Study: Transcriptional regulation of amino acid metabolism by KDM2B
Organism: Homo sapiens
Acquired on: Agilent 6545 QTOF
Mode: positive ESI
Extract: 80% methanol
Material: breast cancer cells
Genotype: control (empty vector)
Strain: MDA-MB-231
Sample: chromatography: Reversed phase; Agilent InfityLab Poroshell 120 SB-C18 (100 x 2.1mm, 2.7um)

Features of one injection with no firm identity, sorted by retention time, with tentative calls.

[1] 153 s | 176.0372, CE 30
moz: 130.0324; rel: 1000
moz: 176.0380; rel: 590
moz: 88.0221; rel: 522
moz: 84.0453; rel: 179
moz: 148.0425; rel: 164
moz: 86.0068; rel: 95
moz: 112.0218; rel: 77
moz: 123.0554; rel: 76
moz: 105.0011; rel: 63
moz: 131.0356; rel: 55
Mass differences fit CO to 148.0425, CH2O2 to 130.0324.

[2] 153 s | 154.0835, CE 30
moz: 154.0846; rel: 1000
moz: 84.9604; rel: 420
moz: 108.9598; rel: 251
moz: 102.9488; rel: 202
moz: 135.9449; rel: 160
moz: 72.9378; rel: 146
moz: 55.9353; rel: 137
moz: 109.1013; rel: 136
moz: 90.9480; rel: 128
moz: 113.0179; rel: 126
Ion formula C6H13NNaO2+; adduct and structure open. This ion alone may not settle the call. Much of the strong signal is not assigned to this ion.

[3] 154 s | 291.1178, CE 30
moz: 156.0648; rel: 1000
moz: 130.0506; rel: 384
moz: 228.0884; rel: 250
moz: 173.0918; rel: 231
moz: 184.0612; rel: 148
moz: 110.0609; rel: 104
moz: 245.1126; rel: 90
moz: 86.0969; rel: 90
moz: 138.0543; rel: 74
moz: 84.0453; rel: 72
C11H19N2O7+; most likely C11H18N2O7 as [M+H]+. No structure assigned.

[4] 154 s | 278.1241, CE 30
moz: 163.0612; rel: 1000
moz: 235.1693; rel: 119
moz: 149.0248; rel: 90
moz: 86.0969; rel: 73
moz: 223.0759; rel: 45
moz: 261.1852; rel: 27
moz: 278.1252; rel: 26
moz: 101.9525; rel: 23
Likely Queuine, Nc1nc2[nH]cc(CNC3C=CC(O)C3O)c2c(=O)[nH]1 (C12H15N5O3, [M+H]+). Likely class: Pyrrolopyrimidines.
Fragment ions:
m/z 86.0969 C5H12N+
m/z 149.0248 C8H5O3+
m/z 163.0612 C7H7N4O+ (*Cc1c[nH]c2nc(N)[nH]c(=O)c12)
m/z 278.1252 C12H16N5O3+ precursor
Possible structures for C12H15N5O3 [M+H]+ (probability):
82% Queuine, Nc1nc2[nH]cc(CNC3C=CC(O)C3O)c2c(=O)[nH]1
18% not listed

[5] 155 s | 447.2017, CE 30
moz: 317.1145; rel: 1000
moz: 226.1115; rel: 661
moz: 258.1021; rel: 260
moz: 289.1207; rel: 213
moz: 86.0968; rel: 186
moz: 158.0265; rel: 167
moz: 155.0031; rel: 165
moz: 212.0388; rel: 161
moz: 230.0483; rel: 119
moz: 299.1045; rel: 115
Probably not a sample metabolite as such: iron adduct ion, FeC18H37N3O6+.

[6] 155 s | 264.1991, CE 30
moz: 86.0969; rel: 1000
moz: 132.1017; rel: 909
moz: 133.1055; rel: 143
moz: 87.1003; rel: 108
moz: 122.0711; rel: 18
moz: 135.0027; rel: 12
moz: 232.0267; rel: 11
Ion formula C12H27N2O4+; adduct and structure open. The selected precursor is its M+1 isotope peak.

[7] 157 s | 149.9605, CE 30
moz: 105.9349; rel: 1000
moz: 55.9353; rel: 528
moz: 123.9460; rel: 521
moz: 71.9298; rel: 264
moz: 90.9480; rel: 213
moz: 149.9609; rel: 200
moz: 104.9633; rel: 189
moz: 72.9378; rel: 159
Likely inorganic or metal-containing ion.

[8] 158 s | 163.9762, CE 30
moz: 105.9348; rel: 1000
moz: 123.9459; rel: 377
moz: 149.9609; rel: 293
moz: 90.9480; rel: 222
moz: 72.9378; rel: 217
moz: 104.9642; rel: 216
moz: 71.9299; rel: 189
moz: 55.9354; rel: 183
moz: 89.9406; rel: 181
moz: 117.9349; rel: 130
Likely inorganic or metal-containing ion.

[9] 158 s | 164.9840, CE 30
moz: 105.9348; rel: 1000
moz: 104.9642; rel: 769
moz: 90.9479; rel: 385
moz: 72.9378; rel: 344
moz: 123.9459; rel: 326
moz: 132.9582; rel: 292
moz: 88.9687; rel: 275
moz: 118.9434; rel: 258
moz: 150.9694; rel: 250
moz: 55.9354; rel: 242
Likely inorganic or metal-containing ion.

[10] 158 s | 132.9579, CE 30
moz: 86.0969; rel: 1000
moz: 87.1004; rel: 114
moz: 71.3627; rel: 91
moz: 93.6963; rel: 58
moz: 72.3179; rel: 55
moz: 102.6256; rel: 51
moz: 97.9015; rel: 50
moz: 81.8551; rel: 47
Likely inorganic or metal-containing ion. This scan alone may not settle the call. The spectrum may be mixed.

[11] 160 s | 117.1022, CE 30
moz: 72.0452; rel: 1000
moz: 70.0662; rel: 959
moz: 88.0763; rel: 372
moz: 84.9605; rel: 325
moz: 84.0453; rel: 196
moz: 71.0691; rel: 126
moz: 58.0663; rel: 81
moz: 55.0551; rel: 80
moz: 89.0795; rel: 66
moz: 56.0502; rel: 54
C5H13N2O+; most likely C5H12N2O as [M+H]+. No structure assigned. The spectrum may be mixed.
Fragment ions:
m/z 55.0551 C4H7+ loss of CH6N2O
m/z 56.0502 C3H6N+ loss of C2H7NO
m/z 58.0663 C3H8N+ loss of C2H5NO
m/z 70.0662 C4H8N+ loss of CH5NO
m/z 72.0452 C3H6NO+ loss of C2H7N
m/z 88.0763 C4H10NO+ loss of CH3N
Possible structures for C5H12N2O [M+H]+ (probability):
39% Tetramethylurea, CN(C)C(=O)N(C)C
61% not listed

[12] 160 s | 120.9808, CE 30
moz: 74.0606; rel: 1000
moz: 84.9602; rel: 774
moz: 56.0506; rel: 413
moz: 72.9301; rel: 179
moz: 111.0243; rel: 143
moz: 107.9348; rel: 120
Mass differences fit 2 H2O to 84.9602.

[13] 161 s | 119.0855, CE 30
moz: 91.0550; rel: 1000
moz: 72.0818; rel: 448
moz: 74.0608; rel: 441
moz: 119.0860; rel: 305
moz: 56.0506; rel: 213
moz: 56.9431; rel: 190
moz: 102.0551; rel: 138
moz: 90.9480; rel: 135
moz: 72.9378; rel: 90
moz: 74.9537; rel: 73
Best ion formula, uncertain: C9H11+. May be an in-source fragment.

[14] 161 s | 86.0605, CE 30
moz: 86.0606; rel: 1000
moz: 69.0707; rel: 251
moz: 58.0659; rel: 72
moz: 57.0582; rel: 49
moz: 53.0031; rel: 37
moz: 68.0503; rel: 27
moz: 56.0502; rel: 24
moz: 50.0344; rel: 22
Mass differences fit H2O to 68.0503, CO to 58.0659. Small ions: 56.0502 C3H6N+.

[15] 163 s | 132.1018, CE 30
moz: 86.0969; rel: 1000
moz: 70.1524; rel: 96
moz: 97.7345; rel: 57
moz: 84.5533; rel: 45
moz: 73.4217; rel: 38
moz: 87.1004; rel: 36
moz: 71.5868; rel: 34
Ion formula C6H14NO2+; adduct and structure open. Likely class: Carboxylic acids and derivatives. May be an in-source fragment.
Fragment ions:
m/z 86.0969 C5H12N+ loss of CH2O2

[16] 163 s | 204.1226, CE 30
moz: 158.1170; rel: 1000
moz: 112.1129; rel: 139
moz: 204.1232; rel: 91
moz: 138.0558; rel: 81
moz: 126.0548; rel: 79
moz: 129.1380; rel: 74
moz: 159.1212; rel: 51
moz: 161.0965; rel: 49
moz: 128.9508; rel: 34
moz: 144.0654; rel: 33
Best ion formula, uncertain: C9H18NO4+. This spectrum alone may not be enough to confirm it.

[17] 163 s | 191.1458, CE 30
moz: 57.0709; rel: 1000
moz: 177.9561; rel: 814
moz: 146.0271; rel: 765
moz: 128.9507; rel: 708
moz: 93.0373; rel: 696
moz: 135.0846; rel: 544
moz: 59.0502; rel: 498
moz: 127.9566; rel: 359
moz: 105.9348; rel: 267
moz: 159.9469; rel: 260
Mass differences fit C4H8 to 135.0846.

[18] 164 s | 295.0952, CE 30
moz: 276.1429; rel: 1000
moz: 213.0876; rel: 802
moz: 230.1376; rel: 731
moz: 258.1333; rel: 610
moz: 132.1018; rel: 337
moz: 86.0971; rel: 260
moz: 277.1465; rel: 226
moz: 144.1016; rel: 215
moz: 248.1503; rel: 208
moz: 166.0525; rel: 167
C10H19N2O6S+; most likely C10H18N2O6S as [M+H]+. No structure assigned. Much of the strong signal is not assigned to this ion.

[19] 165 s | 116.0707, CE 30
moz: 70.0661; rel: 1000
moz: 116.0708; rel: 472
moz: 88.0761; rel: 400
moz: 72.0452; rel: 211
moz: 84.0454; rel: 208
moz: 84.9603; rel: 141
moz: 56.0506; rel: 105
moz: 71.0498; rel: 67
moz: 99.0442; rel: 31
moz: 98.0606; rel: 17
C5H10NO2+; most likely C5H9NO2 as [M+H]+. No structure assigned.
Fragment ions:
m/z 56.0506 C3H6N+ loss of C2H4O2
m/z 70.0661 C4H8N+ loss of CH2O2
m/z 71.0498 C4H7O+ loss of CH3NO
m/z 72.0452 C3H6NO+ loss of C2H4O
m/z 84.0454 C4H6NO+ loss of CH4O
m/z 88.0761 C4H10NO+ loss of CO
m/z 116.0708 C5H10NO2+ precursor

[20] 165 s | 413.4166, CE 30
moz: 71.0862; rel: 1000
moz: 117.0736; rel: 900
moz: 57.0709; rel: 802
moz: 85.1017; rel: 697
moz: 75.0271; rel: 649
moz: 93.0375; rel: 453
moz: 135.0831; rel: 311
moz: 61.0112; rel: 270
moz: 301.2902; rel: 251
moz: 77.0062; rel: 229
Small ions: 85.1017 C6H13+, 71.0862 C5H11+.

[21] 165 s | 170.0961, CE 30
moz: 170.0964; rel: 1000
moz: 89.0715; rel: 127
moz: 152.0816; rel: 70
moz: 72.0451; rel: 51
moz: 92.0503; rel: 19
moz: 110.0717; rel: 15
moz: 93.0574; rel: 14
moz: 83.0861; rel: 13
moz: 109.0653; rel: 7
Ion formula C12H12N+; adduct and structure open.

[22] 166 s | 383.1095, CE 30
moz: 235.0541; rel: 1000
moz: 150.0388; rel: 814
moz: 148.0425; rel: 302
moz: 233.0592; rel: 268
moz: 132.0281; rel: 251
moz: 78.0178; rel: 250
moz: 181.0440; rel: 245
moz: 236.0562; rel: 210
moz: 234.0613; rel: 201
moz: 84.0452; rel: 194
No annotation.

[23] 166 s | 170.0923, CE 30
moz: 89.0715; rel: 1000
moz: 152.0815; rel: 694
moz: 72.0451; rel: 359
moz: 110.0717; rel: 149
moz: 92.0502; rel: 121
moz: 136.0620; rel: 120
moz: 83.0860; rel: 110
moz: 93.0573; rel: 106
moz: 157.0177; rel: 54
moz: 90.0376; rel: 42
Mass differences fit H2O to 152.0815, C2H4O2 to 110.0717. Tentative formulas, best first: C7H12N3O2+ (score 0.78, explains 65%). If right, neutral C7H11N3O2, [M+H]+. If C7H12N3O2+: fragment formulas: 152.0815 C7H10N3O+, 110.0717 C5H8N3+, 92.0502 C6H6N+, 89.0715 C3H9N2O+, 83.0860 C6H11+, 72.0451 C3H6NO+.

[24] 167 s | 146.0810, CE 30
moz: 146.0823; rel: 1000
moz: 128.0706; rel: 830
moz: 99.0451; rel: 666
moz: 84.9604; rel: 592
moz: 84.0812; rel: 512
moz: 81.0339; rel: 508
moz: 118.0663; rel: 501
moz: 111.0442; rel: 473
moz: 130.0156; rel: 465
C6H12NO3+; most likely C6H11NO3 as [M+H]+. No structure assigned.
Fragment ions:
m/z 81.0339 C5H5O+ loss of CH7NO2
m/z 84.0812 C5H10N+ loss of CH2O3
m/z 99.0451 C5H7O2+ loss of CH5NO
m/z 111.0442 C6H7O2+ loss of H2O + NH3
m/z 128.0706 C6H10NO2+ loss of H2O
m/z 146.0823 C6H12NO3+ precursor
Possible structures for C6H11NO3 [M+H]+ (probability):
7% 2-(aminomethyl)-3,4-dihydro-2H-pyran-3,4-diol, NCC1OC=CC(O)C1O
4% adipamic acid, NC(=O)CCCCC(=O)O
3% NCC(O)CCC(=O)C=O (in silico)
86% not listed

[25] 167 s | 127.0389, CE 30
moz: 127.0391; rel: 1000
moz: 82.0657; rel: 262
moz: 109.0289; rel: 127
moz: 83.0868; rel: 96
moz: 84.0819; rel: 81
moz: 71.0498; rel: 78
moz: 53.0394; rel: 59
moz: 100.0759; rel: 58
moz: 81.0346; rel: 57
Mass differences fit H2O to 109.0289, CH2O2 to 81.0346, C2H2O3 to 53.0394. Small ions: 109.0289 C6H5O2+, 71.0498 C4H7O+.

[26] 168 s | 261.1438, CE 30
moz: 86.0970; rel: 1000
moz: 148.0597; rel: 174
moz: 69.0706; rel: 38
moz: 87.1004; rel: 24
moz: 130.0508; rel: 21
Tentatively 2-[[(2S)-2-aminohexanoyl]amino]pentanedioic acid, CCCCC(N)C(=O)NC(CCC(=O)O)C(=O)O or a related isomer (C11H20N2O5, [M+H]+). Likely class: Carboxylic acids and derivatives.
Fragment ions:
m/z 86.0970 C5H12N+

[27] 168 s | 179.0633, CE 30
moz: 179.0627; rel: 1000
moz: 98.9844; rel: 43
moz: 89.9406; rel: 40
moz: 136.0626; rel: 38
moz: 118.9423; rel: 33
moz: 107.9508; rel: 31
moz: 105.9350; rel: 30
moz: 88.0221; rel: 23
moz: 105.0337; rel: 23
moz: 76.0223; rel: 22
Likely inorganic or metal-containing ion.

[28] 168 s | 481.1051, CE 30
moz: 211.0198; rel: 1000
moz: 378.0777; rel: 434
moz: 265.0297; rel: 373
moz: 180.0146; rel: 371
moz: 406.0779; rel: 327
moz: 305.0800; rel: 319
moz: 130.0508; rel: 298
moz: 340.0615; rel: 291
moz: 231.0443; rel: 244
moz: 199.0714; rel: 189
Small ions: 130.0508 C5H8NO3+.

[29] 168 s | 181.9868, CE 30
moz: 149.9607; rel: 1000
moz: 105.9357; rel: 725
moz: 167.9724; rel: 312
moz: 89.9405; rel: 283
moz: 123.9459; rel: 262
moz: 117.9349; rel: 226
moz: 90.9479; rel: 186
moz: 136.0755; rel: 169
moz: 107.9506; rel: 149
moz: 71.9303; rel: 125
Likely inorganic or metal-containing ion.

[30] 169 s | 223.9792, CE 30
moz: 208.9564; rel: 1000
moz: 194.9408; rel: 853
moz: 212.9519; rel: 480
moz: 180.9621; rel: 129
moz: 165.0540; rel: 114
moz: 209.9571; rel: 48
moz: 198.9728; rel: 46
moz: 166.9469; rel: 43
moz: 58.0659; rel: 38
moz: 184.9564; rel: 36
Likely inorganic or metal-containing ion.
